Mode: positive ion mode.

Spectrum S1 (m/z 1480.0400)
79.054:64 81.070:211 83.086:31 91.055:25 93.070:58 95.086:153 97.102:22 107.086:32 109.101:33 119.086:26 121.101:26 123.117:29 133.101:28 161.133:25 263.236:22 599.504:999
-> Ion formula C82H149N2O16P2+; adduct and structure open. This ion alone may not settle the call. Much of the strong signal is not assigned to this ion. Observed at 18.6 min.

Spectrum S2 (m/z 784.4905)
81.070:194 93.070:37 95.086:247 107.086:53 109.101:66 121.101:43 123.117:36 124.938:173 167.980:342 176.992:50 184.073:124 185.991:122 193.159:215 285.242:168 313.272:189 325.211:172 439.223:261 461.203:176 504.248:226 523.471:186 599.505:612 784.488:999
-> By mass alone: 123.117 C9H15+, 121.101 C9H13+, 109.101 C8H13+, 107.086 C8H11+, 95.086 C7H11+, 93.070 C7H9+, 81.070 C6H9+. No formula scored well. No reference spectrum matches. Observed at 18.6 min.

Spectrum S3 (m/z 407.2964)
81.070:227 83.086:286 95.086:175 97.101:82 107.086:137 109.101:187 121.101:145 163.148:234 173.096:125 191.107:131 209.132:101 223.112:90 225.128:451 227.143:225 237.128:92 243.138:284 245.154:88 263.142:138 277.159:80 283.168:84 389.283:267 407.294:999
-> Candidate ion formulas, none certain: C28H39O2+ (score 0.87, explains 96%). Under C28H39O2+: main product ions: 389.283 C28H37O+, 277.159 C20H21O+, 263.142 C19H19O+, 245.154 C16H21O2+, 243.138 C16H19O2+, 237.128 C17H17O+, 227.143 C16H19O+, 225.128 C16H17O+, 223.112 C16H15O+, 209.132 C16H17+, 191.107 C12H15O2+, 173.096 C12H13O+, 163.148 C12H19+, 121.101 C9H13+, 109.101 C8H13+, 107.086 C8H11+, 97.101 C7H13+, 95.086 C7H11+, 83.086 C6H11+, 81.070 C6H9+. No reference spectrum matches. Observed at 18.6 min.

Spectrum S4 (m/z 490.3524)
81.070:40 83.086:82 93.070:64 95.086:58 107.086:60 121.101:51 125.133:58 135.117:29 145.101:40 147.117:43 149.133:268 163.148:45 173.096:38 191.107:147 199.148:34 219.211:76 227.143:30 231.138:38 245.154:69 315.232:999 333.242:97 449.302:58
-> Candidate ion formulas, none certain: C29H48NO5+ (score 0.78, explains 96%). Under C29H48NO5+: fragments: 333.242 C21H33O3+, 315.232 C21H31O2+, 245.154 C16H21O2+, 219.211 C16H27+, 191.107 C12H15O2+, 163.148 C12H19+, 149.133 C11H17+, 147.117 C11H15+, 125.133 C9H17+, 121.101 C9H13+, 107.086 C8H11+, 95.086 C7H11+, 93.070 C7H9+, 83.086 C6H11+, 81.070 C6H9+. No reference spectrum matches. Observed at 18.6 min.

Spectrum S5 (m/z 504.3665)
81.070:25 83.086:67[C6H11+] 93.070:36 95.085:49[C7H11+] 107.085:40[C8H11+] 109.101:20 121.101:27 125.132:38 135.117:35 145.101:29 147.117:40[C11H15+] 149.133:217[C11H17+] 163.148:39 173.096:28 191.107:119[C12H15O2+] 199.148:22 219.211:54[C16H27+] 227.144:26 245.154:51[C16H21O2+] 315.232:999[C21H31O2+] 333.242:105[C21H33O3+]
-> Ion C30H50NO5+, likely [M+NH4]+ of C30H46O5; structure open. Observed at 18.6 min.

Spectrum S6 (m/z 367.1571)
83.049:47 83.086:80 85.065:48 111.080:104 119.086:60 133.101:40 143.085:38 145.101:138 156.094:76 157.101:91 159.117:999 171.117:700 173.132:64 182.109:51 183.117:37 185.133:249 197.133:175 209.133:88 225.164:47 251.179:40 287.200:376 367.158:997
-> Precursor loses SO3 to 287.200. Candidate ion formulas, none certain: C19H27O5S+ (score 0.66, explains 97%). Under C19H27O5S+: assigned ions: 287.200 C19H27O2+, 225.164 C17H21+, 209.133 C16H17+, 197.133 C15H17+, 185.133 C14H17+, 173.132 C13H17+, 171.117 C13H15+, 159.117 C12H15+, 157.101 C12H13+, 145.101 C11H13+, 133.101 C10H13+, 119.086 C9H11+, 111.080 C7H11O+, 85.065 C5H9O+, 83.086 C6H11+, 83.049 C5H7O+. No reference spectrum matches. Observed at 18.7 min.

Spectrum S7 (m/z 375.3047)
81.070:27[C6H9+] 83.086:60[C6H11+] 95.086:25[C7H11+] 109.101:22[C8H13+] 155.085:13[C12H11+] 157.101:68[C12H13+] 183.117:22[C14H15+] 195.116:32[C15H15+] 197.133:30[C15H17+] 207.116:23[C16H15+] 209.133:49[C16H17+] 211.148:29[C16H19+] 221.132:21[C17H17+] 223.148:49[C17H19+] 225.164:44[C17H21+] 234.140:14 235.149:62[C18H19+] 249.164:259[C19H21+] 250.172:130[C19H22+•] 251.179:76[C19H23+] 277.196:14[C21H25+] 375.305:999[C28H39+ (precursor)]
-> Ion formula probably C28H39+. A better scan would help confirm this. Observed at 18.8 min.

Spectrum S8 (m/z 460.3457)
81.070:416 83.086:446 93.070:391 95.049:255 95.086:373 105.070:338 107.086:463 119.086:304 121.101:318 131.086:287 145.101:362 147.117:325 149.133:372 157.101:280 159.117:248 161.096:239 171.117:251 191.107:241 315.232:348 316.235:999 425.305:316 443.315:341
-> By mass alone: 171.117 C13H15+, 159.117 C12H15+, 157.101 C12H13+, 149.133 C11H17+, 147.117 C11H15+, 145.101 C11H13+, 131.086 C10H11+, 121.101 C9H13+, 119.086 C9H11+, 107.086 C8H11+, 105.070 C8H9+, 95.086 C7H11+, 95.049 C6H7O+, 93.070 C7H9+, 83.086 C6H11+, 81.070 C6H9+. No formula scored well. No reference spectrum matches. Observed at 18.8 min.

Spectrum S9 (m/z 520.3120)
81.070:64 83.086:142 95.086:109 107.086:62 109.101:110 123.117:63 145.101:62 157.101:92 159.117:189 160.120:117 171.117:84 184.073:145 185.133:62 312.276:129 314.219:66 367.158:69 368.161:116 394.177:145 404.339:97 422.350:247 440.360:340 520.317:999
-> By mass alone: 171.117 C13H15+, 159.117 C12H15+, 157.101 C12H13+, 145.101 C11H13+, 123.117 C9H15+, 109.101 C8H13+, 107.086 C8H11+, 95.086 C7H11+, 83.086 C6H11+, 81.070 C6H9+. No formula scored well. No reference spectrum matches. Observed at 18.8 min.

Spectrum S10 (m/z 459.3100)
81.070:66[C6H9+] 83.086:98[C6H11+] 93.070:72[C7H9+] 95.086:81[C7H11+] 107.086:95[C8H11+] 109.101:39 121.101:70[C9H13+] 125.133:70[C9H17+] 131.086:34 135.117:48[C10H15+] 145.101:40[C11H13+] 147.117:46[C11H15+] 149.133:350[C11H17+] 163.148:59[C12H19+] 173.096:42[C12H13O+] 191.107:160[C12H15O2+] 199.148:39 219.211:68[C16H27+] 231.138:36 245.154:74[C16H21O2+] 315.232:999[C21H31O2+] 333.241:70[C21H33O3+]
-> [M+H]+ of C28H42O5; a weak lead is Chaxine B, CC(C)C(C)C=CC(C)C1CCC2C(=CC(=O)OC3(C)CCC(O)CC3=O)C(=O)CCC21C or something close to it. Class: Prenol lipids. Observed at 18.8 min.
Structure candidates for C28H42O5 [M+H]+, most likely first: Chaxine B, CC(C)C(C)C=CC(C)C1CCC2C(=CC(=O)OC3(C)CCC(O)CC3=O)C(=O)CCC21C (41%) | CC(C)C(C)C=CC(C)C1CCC2C(=CC(=O)OC3CCC(C)(O)C(=O)C3)C(=O)CCC21C (16%) | not listed (43%)

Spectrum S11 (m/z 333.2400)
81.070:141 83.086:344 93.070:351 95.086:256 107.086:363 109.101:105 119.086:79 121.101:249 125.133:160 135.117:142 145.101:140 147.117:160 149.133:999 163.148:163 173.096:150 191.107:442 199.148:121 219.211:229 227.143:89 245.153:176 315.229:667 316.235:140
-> Precursor loses H2O to 315.229. By mass alone: 163.148 C12H19+, 149.133 C11H17+, 135.117 C10H15+, 125.133 C9H17+, 121.101 C9H13+, 119.086 C9H11+, 109.101 C8H13+, 107.086 C8H11+, 95.086 C7H11+, 93.070 C7H9+, 83.086 C6H11+, 81.070 C6H9+. Candidate ion formulas, none certain: C19H34NaO3+ (score 0.14, explains 82%); C16H33N2O5+ (score 0.13, explains 84%). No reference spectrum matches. Observed at 18.8 min.

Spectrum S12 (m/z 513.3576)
83.086:144[C6H11+] 95.086:168[C7H11+] 107.086:131[C8H11+] 109.101:140[C8H13+] 121.101:123[C9H13+] 123.117:132[C9H15+] 159.081:125[C11H11O+] 173.096:240[C12H13O+] 185.096:222[C13H13O+] 187.112:156[C13H15O+] 199.112:248[C14H15O+] 213.128:205[C15H17O+] 227.143:127[C16H19O+] 265.159:125[C19H21O+] 267.174:200[C19H23O+] 281.190:128[C20H25O+] 283.206:175[C20H27O+] 293.190:497[C21H25O+] 311.200:999[C21H27O2+] 365.248:137[C25H33O2+] 417.315:309[C30H41O+] 435.326:479[C30H43O2+]
-> Ion C32H49O5+, likely [M+H]+ of C32H48O5; structure open. Observed at 18.9 min.
Structure candidates for C32H48O5 [M+H]+, most likely first: C=C(CCC(C)C1CC=C2C3=C(C(=O)C(OC(C)=O)C21C)C1(C)CC(O)C(O)C(C)(C)C1CC3)C(C)C (14%) | C=C(CCC(C)C1CC(=O)C2=C3CCC4C(C)(CC(O)C(O)C4(C)C)C3=CC(OC(C)=O)C21C)C(C)C (3%) | not listed (83%)

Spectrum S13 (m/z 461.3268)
81.070:93[C6H9+] 83.086:68[C6H11+] 95.086:565[C7H11+] 97.101:107[C7H13+] 107.085:47[C8H11+] 109.101:161[C8H13+] 111.117:45[C8H15+] 123.117:96[C9H15+] 131.085:45[C10H11+] 133.101:34 135.117:39 137.132:76[C10H17+] 145.101:53[C11H13+] 151.149:52[C11H19+] 173.133:39 177.091:39 191.107:97[C12H15O2+] 201.128:33 219.137:37 221.226:95[C16H29+] 317.247:999[C21H33O2+] 335.259:92[C21H35O3+]
-> Ion C28H45O5+, likely [M+H]+ of C28H44O5; structure open. Observed at 18.9 min.
Structure candidates for C28H44O5 [M+H]+, most likely first: Chaxine D, CC(C)C(C)CCC(C)C1CCC2C(=CC(=O)OC3(C)CCC(O)CC3=O)C(=O)CCC21C (37%) | not listed (63%)

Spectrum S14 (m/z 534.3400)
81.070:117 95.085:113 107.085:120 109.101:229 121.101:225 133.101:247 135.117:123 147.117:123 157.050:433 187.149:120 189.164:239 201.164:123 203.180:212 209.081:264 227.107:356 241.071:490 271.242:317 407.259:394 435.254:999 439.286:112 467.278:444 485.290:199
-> By mass alone: 147.117 C11H15+, 135.117 C10H15+, 133.101 C10H13+, 121.101 C9H13+, 109.101 C8H13+, 107.085 C8H11+, 95.085 C7H11+, 81.070 C6H9+. No formula scored well. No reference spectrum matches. Observed at 18.9 min.

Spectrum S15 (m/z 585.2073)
81.070:215[C6H9+] 83.086:177[C6H11+] 97.101:92[C7H13+] 109.065:124[C7H9O+] 111.117:118[C8H15+] 125.133:47[C9H17+] 127.075:149[C7H11O2+] 145.102:45[C11H13+] 149.133:166[C11H17+] 160.052:110[C10H8O2+•] 160.089:49 187.076:78[C12H11O2+] 189.092:157[C12H13O2+] 201.091:44[C13H13O2+] 215.107:44[C14H15O2+] 230.130:112[C15H18O2+•] 231.137:44[C15H19O2+] 243.138:130[C16H19O2+] 244.146:49 371.050:73[C17H11N2O8+] 441.128:999[C22H21N2O8+] 459.138:162[C22H23N2O9+]
-> Ion formula probably C29H33N2O11+. Observed at 19.1 min.
Structure candidates for C29H32N2O11 [M+H]+, most likely first: C=CC(=O)OCCCCOC(=O)C=Cc1ccc(OCCCCCCOC(=O)c2cc([N+](=O)[O-])cc([N+](=O)[O-])c2)cc1 (23%) | not listed (77%)

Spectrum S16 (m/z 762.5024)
79.055:32 81.070:145[C6H9+] 83.086:62[C6H11+] 91.054:25 93.070:61[C7H9+] 95.086:145[C7H11+] 109.101:89[C8H13+] 111.117:23 120.966:999 121.102:26 135.116:58[C10H15+] 164.008:991[C2H8NNaO4P+] 181.995:31 184.074:31 439.220:27 563.504:77 599.503:184 621.486:651[C39H66NaO4+] 639.492:24 719.464:193[C39H69NaO8P+] 762.505:298[C41H74NNaO8P+ (precursor)]
-> Ion formula C41H74NNaO8P+; adduct and structure open. Class: Glycerophospholipids. Observed at 19.1 min.

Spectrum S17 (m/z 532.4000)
95.086:121[C7H11+] 109.101:184[C8H13+] 159.081:313[C11H11O+] 161.096:443[C11H13O+] 173.096:346[C12H13O+] 175.112:118[C12H15O+] 185.096:112[C13H13O+] 187.112:176[C13H15O+] 199.112:115[C14H15O+] 201.128:122[C14H17O+] 215.143:117[C15H19O+] 229.159:94[C16H21O+] 267.174:382[C19H23O+] 285.185:777[C19H25O2+] 285.221:374[C20H29O+] 293.190:142 303.195:780[C19H27O3+] 311.200:153 325.252:139[C23H33O+] 419.331:284[C30H43O+] 437.342:180[C30H45O2+] 455.352:999[C30H47O3+]
-> Ion formula probably C32H54NO5+. Observed at 19.1 min.

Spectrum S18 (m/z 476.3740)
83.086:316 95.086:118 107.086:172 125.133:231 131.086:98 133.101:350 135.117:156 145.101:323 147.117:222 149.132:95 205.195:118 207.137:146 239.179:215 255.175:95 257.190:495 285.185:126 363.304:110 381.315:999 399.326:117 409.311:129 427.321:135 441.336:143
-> Precursor loses H2O + NH3 to 441.336. Candidate ion formulas, none certain: C29H50NO4+ (score 0.90, explains 96%). Top candidate: [M+H]+ of C29H49NO4. Under C29H50NO4+: fragments: 441.336 C29H45O3+, 427.321 C28H43O3+, 409.311 C28H41O2+, 399.326 C27H43O2+, 381.315 C27H41O+, 363.304 C27H39+, 257.190 C18H25O+, 255.175 C18H23O+, 239.179 C18H23+, 207.137 C13H19O2+, 205.195 C15H25+, 149.132 C11H17+, 147.117 C11H15+, 145.101 C11H13+, 135.117 C10H15+, 133.101 C10H13+, 131.086 C10H11+, 125.133 C9H17+, 107.086 C8H11+, 95.086 C7H11+, 83.086 C6H11+. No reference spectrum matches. Observed at 19.2 min.

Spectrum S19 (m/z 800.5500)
86.097:177[C5H12N+] 125.000:62[C2H6O4P+] 146.982:123 184.074:999[C5H15NO4P+] 185.076:25 617.455:91 741.448:36 782.566:25
-> Ion C43H79NO10P+, likely [M+H]+ of C43H78NO10P; structure open. Class: Glycerophospholipids. Observed at 19.3 min.

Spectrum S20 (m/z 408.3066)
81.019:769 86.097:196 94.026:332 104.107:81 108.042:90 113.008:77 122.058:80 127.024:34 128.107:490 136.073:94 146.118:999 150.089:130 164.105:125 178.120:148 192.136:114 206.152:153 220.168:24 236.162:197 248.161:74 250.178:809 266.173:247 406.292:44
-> By mass alone: 146.118 C7H16NO2+, 128.107 C7H14NO+, 104.107 C5H14NO+, 86.097 C5H12N+. Often a marker: 86.097 (leucine or isoleucine immonium); isomers are possible. No formula scored well. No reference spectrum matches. Observed at 19.3 min.

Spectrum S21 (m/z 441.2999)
81.070:87[C6H9+] 83.086:123[C6H11+] 93.070:120[C7H9+] 95.086:95[C7H11+] 107.086:143[C8H11+] 109.065:205[C7H9O+] 109.101:59[C8H13+] 121.101:92[C9H13+] 123.117:42[C9H15+] 125.133:66[C9H17+] 135.117:60[C10H15+] 145.101:67[C11H13+] 147.117:80[C11H15+] 149.133:383[C11H17+] 163.148:61[C12H19+] 173.096:54[C12H13O+] 191.107:169[C12H15O2+] 199.148:47[C15H19+] 219.211:98[C16H27+] 227.144:44[C16H19O+] 245.154:93[C16H21O2+] 315.232:999[C21H31O2+]
-> Ion C28H41O4+, likely [M+H]+ of C28H40O4; structure open. Observed at 19.3 min.
Structure candidates for C28H40O4 [M+H]+, most likely first: Jiangxienone, CC(C)C(C)C=CC(C)C1CCC2C(=CC(=O)OC3(C)CCC=CC3=O)C(=O)CCC21C (16%) | not listed (84%)

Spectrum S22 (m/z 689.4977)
81.070:25[C6H9+] 85.046:15 95.085:37[C7H11+] 109.101:33[C8H13+] 142.939:67 184.074:20 295.020:24 313.802:18 353.230:268[C18H34NaO5+] 353.268:27 409.257:91 496.305:20 554.546:18 574.488:162 607.613:20 689.497:999[C39H70NaO8+ (precursor)]
-> Ion formula probably C39H70NaO8+. The call may need more than this one scan. Observed at 19.3 min.

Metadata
Organism or sample type: Fusarium culmorum
MS platform: Q-Exactive
Preparation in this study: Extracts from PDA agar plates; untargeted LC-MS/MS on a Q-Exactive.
Run details: treatment: monoculture; medium: PDA agar
Data set: Fusarium - Serratia Interaction
Accession: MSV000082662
